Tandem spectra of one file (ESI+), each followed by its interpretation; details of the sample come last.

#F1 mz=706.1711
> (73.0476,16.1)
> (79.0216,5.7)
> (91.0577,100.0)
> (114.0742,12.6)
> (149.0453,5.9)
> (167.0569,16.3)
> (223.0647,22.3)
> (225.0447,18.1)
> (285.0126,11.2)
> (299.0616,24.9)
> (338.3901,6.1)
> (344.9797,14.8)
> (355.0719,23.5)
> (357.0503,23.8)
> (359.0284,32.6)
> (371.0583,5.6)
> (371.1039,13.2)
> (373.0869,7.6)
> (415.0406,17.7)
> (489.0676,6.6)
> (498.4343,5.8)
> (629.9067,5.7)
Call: Reads as siloxane background ion. Confidence 0.95. It comes off at 9.9 min.

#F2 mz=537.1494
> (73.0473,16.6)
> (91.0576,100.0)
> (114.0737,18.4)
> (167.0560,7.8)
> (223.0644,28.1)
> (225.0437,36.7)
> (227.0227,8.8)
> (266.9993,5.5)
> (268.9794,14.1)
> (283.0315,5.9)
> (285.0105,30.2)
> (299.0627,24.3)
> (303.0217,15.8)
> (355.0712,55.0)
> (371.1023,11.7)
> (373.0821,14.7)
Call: Reads as siloxane background ion. Confidence 0.95. It comes off at 10.0 min.

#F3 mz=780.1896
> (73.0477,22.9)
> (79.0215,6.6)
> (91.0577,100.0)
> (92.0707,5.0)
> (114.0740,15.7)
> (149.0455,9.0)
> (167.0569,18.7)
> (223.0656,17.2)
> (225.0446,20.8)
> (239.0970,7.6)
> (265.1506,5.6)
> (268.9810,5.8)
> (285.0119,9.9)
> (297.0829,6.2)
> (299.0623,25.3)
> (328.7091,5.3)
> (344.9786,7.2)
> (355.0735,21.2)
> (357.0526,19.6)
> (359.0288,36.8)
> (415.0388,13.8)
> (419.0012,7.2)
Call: Reads as siloxane background ion. Confidence 0.95. It comes off at 10.1 min.

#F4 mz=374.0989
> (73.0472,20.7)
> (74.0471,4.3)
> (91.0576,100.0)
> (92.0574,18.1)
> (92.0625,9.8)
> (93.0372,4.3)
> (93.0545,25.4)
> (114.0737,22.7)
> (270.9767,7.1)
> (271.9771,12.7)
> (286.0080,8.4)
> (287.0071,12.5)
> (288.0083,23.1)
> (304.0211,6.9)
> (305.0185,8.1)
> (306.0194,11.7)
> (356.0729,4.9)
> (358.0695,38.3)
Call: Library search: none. Candidate ion formulas, none certain: C15H18F2N3O4S+ 0.67. Top candidate: [M+H]+ of C15H17F2N3O4S. Under C15H18F2N3O4S+: main product ions: 358.0695 C14H14F2N3O4S+, 91.0576 C4H11S+. It comes off at 10.1 min.

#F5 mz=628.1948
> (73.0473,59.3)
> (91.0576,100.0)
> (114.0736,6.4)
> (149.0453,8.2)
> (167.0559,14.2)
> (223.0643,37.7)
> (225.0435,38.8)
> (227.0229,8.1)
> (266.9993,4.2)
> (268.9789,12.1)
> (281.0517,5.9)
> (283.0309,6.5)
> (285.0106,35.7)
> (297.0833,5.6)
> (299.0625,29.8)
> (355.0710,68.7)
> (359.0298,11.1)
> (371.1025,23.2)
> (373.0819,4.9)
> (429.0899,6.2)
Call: Reads as siloxane background ion. Confidence 0.95. It comes off at 10.1 min.

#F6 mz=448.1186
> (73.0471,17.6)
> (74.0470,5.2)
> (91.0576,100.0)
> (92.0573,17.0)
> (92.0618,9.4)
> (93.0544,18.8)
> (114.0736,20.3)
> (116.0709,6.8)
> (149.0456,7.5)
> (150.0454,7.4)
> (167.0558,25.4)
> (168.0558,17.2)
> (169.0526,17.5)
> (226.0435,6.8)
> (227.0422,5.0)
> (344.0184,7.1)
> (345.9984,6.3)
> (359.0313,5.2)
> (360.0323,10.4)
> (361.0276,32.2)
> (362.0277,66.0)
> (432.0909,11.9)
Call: Reads as metal adduct ion. Confidence 0.54. It comes off at 10.1 min.

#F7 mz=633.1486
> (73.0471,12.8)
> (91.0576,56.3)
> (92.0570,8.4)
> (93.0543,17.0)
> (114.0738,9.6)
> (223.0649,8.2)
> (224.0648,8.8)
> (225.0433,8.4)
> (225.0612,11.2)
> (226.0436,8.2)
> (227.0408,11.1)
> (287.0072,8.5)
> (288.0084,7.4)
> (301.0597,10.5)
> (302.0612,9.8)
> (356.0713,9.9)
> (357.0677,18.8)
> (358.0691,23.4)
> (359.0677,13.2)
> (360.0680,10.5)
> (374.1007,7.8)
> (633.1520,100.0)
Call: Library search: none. Formula: undetermined. Small ions: 93.0543 C3H9O3+. It comes off at 10.1 min.

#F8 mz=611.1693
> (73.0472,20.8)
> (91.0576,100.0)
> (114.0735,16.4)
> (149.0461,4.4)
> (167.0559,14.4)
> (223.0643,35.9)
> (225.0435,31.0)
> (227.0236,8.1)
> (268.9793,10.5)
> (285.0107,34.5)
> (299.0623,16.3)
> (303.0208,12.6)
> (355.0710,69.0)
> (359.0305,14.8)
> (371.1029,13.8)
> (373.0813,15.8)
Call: Reads as siloxane background ion. Confidence 0.95. It comes off at 10.1 min.

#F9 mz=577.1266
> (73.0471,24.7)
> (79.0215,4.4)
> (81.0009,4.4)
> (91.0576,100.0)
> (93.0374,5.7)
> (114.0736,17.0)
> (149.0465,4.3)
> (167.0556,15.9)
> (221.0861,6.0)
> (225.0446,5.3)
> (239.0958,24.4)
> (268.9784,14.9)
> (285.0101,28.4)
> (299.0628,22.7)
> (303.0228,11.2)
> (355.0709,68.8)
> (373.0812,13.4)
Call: Reads as siloxane background ion. Confidence 0.95. It comes off at 10.1 min.

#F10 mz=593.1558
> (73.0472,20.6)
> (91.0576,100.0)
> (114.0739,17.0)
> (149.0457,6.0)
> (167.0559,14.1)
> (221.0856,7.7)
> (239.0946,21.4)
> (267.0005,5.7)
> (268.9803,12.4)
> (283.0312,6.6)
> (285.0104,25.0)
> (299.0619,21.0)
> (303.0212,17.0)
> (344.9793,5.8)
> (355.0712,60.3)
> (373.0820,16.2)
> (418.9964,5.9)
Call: Reads as siloxane background ion. Confidence 0.95. It comes off at 10.2 min.

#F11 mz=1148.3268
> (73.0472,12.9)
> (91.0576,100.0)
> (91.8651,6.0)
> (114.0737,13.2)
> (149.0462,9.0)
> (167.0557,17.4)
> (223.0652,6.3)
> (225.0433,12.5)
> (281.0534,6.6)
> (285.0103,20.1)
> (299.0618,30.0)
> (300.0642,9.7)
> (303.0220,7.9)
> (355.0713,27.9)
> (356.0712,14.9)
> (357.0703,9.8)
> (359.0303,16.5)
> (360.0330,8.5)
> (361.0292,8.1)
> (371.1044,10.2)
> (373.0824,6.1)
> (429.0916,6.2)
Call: Reads as siloxane background ion. Confidence 0.95. It comes off at 10.2 min.

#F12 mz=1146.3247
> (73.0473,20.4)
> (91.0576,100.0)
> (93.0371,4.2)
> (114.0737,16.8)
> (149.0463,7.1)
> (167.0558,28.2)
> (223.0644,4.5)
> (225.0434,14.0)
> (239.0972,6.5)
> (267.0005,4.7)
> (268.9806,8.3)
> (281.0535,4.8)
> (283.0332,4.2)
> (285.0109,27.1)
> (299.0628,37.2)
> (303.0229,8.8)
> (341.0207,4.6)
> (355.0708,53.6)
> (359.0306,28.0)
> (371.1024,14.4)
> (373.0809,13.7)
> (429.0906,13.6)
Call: Reads as siloxane background ion. Confidence 0.95. It comes off at 10.2 min.

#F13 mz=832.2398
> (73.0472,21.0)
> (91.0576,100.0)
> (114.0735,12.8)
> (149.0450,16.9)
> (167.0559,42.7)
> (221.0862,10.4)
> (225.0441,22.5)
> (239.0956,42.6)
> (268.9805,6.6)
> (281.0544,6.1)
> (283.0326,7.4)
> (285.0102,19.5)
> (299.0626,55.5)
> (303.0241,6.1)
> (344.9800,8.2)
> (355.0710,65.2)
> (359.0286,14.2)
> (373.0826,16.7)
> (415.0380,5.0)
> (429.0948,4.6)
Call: Reads as siloxane background ion. Confidence 0.95. It comes off at 10.2 min.

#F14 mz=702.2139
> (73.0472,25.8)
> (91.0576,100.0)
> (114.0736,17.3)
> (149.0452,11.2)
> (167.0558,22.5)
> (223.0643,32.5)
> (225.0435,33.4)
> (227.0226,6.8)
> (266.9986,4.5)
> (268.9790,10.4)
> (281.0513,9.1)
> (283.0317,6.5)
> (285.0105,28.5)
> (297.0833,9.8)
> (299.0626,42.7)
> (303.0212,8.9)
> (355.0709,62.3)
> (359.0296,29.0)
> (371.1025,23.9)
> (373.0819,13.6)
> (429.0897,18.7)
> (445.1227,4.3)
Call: Reads as siloxane background ion. Confidence 0.95. It comes off at 10.2 min.

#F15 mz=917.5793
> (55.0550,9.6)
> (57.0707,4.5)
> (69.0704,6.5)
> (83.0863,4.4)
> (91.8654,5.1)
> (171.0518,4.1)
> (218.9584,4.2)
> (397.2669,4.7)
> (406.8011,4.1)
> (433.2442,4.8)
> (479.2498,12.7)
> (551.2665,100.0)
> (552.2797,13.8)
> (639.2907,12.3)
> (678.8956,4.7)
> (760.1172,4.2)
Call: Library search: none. Formula: undetermined. Small ions: 69.0704 C5H9+, 55.0550 C4H7+. It comes off at 10.3 min.

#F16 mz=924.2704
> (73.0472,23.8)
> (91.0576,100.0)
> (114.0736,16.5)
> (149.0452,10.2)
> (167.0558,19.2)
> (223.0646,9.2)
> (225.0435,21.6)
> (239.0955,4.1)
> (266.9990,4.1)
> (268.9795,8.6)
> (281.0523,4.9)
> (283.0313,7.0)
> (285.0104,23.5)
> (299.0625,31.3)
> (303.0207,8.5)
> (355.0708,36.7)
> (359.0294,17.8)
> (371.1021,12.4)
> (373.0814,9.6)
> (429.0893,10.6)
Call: Reads as siloxane background ion. Confidence 0.95. It comes off at 10.7 min.

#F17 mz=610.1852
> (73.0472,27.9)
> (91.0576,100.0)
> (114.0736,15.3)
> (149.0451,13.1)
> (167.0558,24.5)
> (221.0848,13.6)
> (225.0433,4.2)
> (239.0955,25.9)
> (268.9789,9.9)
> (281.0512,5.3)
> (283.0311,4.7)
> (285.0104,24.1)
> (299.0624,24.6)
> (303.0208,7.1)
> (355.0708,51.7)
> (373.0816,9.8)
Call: Reads as siloxane background ion. Confidence 0.95. It comes off at 10.8 min.

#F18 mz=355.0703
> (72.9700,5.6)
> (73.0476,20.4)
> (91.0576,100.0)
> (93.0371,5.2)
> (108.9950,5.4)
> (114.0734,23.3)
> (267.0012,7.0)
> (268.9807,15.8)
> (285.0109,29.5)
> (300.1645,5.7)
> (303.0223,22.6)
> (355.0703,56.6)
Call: Reads as siloxane background ion. Confidence 0.95. It comes off at 10.8 min.

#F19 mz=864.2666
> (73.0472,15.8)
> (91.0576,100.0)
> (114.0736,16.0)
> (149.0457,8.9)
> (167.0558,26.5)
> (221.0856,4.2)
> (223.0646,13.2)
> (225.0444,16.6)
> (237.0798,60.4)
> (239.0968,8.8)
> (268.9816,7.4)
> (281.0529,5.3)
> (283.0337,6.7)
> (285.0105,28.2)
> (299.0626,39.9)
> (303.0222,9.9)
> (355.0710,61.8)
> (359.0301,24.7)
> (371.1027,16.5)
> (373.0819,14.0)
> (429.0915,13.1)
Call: Reads as siloxane background ion. Confidence 0.95. It comes off at 10.8 min.

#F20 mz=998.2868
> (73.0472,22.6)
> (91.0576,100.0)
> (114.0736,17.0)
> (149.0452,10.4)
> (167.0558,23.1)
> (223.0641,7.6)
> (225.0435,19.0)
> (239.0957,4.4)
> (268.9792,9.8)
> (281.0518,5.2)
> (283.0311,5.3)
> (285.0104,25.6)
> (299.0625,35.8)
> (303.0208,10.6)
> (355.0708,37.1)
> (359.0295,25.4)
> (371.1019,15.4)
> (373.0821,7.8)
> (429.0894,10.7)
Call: Reads as siloxane background ion. Confidence 0.95. It comes off at 10.9 min.

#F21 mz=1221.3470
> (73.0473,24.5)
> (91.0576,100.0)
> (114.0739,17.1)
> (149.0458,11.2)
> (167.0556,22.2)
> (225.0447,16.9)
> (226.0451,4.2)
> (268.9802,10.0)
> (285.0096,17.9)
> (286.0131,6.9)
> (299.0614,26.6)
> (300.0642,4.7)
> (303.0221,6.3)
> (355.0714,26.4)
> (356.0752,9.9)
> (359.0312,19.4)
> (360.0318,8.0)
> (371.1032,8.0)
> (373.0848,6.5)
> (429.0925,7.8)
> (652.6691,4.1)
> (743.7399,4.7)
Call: Reads as siloxane background ion. Confidence 0.95. It comes off at 11.0 min.

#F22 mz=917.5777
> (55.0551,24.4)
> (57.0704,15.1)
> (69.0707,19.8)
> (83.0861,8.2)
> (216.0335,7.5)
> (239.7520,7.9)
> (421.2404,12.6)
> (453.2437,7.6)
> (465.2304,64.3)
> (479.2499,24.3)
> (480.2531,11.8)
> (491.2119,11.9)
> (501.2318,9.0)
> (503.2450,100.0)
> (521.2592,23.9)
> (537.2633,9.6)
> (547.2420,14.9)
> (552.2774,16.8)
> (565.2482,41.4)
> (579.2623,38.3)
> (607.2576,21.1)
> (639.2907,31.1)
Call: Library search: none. Formula: undetermined. Small ions: 69.0707 C5H9+, 57.0704 C4H9+, 55.0551 C4H7+. It comes off at 11.0 min.

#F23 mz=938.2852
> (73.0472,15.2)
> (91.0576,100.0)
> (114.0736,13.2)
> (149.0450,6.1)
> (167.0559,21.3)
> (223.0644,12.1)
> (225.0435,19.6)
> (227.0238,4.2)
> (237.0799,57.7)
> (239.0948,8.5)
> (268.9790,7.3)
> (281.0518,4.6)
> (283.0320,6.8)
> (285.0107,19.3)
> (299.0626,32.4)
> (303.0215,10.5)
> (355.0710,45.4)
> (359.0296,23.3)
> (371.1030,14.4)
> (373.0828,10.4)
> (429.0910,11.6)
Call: Reads as siloxane background ion. Confidence 0.95. It comes off at 11.1 min.

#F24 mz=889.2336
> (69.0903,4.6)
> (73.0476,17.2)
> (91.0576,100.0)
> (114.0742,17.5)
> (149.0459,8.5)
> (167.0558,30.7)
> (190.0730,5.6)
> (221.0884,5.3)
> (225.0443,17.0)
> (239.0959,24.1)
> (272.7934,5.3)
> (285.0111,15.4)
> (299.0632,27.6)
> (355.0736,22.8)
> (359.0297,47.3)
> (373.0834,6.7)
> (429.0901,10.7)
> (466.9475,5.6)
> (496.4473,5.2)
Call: Reads as siloxane background ion. Confidence 0.95. It comes off at 11.1 min.

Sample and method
Species: Cyanobacteria
MS platform: Q Exactive
Method: Q Exactive positive, data-dependent top 4
Data set: Cyanobacteria 2286 metabolomics on Q Exactive
Keywords: Cyanobacteria
